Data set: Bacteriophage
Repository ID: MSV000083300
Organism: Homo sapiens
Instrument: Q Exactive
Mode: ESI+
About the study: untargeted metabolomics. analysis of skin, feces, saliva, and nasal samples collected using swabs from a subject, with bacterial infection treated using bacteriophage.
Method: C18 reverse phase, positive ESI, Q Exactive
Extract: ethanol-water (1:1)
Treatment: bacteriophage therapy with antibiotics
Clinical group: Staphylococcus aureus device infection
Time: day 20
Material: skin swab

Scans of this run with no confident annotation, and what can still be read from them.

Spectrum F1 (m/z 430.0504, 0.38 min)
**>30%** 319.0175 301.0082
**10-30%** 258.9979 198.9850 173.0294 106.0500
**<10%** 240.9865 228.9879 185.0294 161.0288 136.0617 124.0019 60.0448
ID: Neutral losses: C5H7NO3 to 301.0082. Fragments with one fitting formula: 136.0617 C5H6N5+, 106.0500 C3H8NO3+, 60.0448 C2H6NO+.

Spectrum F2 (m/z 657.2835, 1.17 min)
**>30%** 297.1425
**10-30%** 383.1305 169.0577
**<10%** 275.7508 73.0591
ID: Ranked ion formulas (unconfirmed): C34H45N2O9S+ 0.11.

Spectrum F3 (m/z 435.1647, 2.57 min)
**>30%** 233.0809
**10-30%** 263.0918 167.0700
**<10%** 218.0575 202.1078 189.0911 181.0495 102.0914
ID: Tentatively Ciwujiatone, COc1cc(C(=O)C2COC(c3cc(OC)c(O)c(OC)c3)C2CO)cc(OC)c1O (C22H26O9, [M+H]+). Likely class: Furanoid lignans. Estimated probability 0.65.
Chance of each structure for C22H26O9 [M+H]+: Ciwujiatone, COc1cc(C(=O)C2COC(c3cc(OC)c(O)c(OC)c3)C2CO)cc(OC)c1O (0.65); none of these (0.35)
Fragment ions: 263.0918: C14H15O5+ (C8H12O4 lost); 233.0809: C13H13O4+; 167.0700: C9H11O3+
